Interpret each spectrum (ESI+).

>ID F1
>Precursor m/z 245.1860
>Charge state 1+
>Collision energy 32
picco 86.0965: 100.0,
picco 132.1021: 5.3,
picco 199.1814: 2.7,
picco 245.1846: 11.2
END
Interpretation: Tentatively Leucylleucine, CC(C)CC(N)C(=O)NC(CC(C)C)C(=O)O or a related isomer (C12H24N2O3, [M+H]+). Likely class: Carboxylic acids and derivatives. Retention 6.4 min.
Peak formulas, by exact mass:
86.0965 C5H12N+ loss of C7H13NO3
132.1021 C6H14NO2+ loss of C6H11NO
245.1846 C12H25N2O3+ (precursor)
Structure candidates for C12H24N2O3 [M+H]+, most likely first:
0.53 Leucylleucine, CC(C)CC(N)C(=O)NC(CC(C)C)C(=O)O
0.07 H-Leu-Ile-OH, CCC(C)C(NC(=O)C(N)CC(C)C)C(=O)O
0.04 H-Ile-Leu-OH, CCC(C)C(N)C(=O)NC(CC(C)C)C(=O)O
0.36 not listed

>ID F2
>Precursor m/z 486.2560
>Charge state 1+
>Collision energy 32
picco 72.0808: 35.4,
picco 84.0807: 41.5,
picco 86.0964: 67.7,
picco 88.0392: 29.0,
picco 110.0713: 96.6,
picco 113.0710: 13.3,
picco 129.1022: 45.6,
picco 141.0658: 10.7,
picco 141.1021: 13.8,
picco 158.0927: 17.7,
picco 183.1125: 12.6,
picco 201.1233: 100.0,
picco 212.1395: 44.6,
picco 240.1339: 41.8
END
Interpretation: Ranked ion formulas (unconfirmed): C21H36N5O8+ (97% of fragment height). The first would be C21H35N5O8 as [M+H]+. Under C21H36N5O8+: assigned ions: 240.1339 C11H18N3O3+, 212.1395 C10H18N3O2+, 201.1233 C9H17N2O3+, 183.1125 C9H15N2O2+, 158.0927 C6H12N3O2+, 141.1021 C7H13N2O+, 141.0658 C6H9N2O2+, 129.1022 C6H13N2O+, 113.0710 C5H9N2O+, 110.0713 C5H8N3+, 88.0392 C3H6NO2+, 86.0964 C5H12N+, 84.0807 C5H10N+, 72.0808 C4H10N+. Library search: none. The spectrum may be mixed. Retention 6.4 min.

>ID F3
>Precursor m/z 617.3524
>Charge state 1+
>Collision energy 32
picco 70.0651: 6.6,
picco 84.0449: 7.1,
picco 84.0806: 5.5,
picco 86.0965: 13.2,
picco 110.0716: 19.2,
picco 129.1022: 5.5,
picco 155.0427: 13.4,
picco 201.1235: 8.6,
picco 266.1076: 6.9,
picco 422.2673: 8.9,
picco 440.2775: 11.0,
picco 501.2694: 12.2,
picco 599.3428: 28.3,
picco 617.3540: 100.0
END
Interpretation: Neutral losses: H2O to 599.3428. Small ions: 129.1022 C6H13N2O+, 110.0716 C5H8N3+, 86.0965 C5H12N+, 84.0806 C5H10N+, 84.0449 C4H6NO+, 70.0651 C4H8N+. Possible markers: 110.0716 (histidine immonium), 86.0965 (leucine or isoleucine immonium), 84.0806 (lysine or pipecolate immonium). Formula: undetermined. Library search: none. The spectrum may be mixed. Retention 6.4 min.

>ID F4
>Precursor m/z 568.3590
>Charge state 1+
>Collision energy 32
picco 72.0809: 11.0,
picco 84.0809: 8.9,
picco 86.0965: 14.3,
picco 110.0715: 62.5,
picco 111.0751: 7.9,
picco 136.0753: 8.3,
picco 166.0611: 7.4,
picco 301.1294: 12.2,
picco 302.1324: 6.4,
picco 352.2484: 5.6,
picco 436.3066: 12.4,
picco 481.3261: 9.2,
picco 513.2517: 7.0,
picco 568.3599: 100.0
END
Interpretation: Small ions: 110.0715 C5H8N3+, 86.0965 C5H12N+, 84.0809 C5H10N+, 72.0809 C4H10N+. Possible markers: 110.0715 (histidine immonium), 86.0965 (leucine or isoleucine immonium). Formula: undetermined. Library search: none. Retention 6.4 min.

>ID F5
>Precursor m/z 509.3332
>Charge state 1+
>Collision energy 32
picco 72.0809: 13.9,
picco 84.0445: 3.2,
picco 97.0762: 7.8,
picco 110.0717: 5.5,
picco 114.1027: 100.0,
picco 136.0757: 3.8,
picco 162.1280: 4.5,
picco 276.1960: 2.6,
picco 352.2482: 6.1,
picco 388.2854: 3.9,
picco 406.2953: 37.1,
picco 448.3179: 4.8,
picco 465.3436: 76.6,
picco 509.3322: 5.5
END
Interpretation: Ion formula probably C26H45N4O6+. Retention 6.5 min.
Peak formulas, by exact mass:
72.0809 C4H10N+
97.0762 C5H9N2+
110.0717 C5H8N3+
114.1027 C5H12N3+
162.1280 C11H16N+
352.2482 C20H34NO4+ loss of C6H11N3O2
406.2953 C24H40NO4+ loss of C2H5N3O2
448.3179 C25H42N3O4+ loss of CH3NO2
465.3436 C25H45N4O4+ loss of CO2
509.3322 C26H45N4O6+ (precursor)

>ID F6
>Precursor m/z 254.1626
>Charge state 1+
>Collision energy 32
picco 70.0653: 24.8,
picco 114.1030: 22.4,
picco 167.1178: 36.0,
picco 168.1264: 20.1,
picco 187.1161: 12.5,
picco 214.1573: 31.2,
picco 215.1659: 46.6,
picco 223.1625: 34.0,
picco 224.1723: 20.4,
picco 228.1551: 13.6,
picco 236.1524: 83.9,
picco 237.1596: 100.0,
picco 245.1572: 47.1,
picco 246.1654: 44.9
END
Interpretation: Neutral losses: H2O to 236.1524. Small ions: 167.1178 C9H15N2O+, 114.1030 C5H12N3+, 70.0653 C4H8N+. Possible markers: 70.0653 (proline immonium). Formula: undetermined. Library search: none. Retention 6.5 min.

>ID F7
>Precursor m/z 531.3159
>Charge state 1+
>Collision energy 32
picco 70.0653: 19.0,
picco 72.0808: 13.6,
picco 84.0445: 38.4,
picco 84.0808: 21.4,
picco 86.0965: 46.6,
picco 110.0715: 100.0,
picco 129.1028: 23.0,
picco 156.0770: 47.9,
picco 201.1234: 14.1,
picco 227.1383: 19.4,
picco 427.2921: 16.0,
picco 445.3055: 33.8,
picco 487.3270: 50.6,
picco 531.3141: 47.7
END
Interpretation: Ion formula probably C26H44N4NaO6+. This ion alone may not settle the call. Retention 6.5 min.
Peak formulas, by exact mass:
70.0653 C4H8N+
72.0808 C4H10N+
84.0445 C4H6NO+
84.0808 C5H10N+
86.0965 C5H12N+
110.0715 C5H8N3+
129.1028 C6H13N2O+
156.0770 C6H10N3O2+
201.1234 C9H17N2O3+
227.1383 C11H19N2O3+
487.3270 C25H44N4NaO4+ loss of CO2
531.3141 C26H44N4NaO6+ (precursor)

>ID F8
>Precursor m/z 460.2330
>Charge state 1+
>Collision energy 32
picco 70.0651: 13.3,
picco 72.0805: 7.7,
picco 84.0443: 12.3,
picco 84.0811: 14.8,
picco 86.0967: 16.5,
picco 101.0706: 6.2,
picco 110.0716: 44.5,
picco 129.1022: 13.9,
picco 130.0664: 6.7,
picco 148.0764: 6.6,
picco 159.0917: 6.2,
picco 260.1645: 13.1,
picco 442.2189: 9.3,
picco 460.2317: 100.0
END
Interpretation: Small ions: 159.0917 C10H11N2+, 129.1022 C6H13N2O+, 110.0716 C5H8N3+, 101.0706 C4H9N2O+, 86.0967 C5H12N+, 84.0811 C5H10N+, 84.0443 C4H6NO+, 72.0805 C4H10N+, 70.0651 C4H8N+. Possible markers: 110.0716 (histidine immonium), 86.0967 (leucine or isoleucine immonium), 84.0811 (lysine or pipecolate immonium). Formula: undetermined. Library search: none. Retention 6.5 min.

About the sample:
Source: Homo sapiens
Acquired on: Thermo Q Exactive HF-X Orbitrap
Material: seminal plasma
Birth outcome: Not-live birth
Clinical group: low semen quality
Run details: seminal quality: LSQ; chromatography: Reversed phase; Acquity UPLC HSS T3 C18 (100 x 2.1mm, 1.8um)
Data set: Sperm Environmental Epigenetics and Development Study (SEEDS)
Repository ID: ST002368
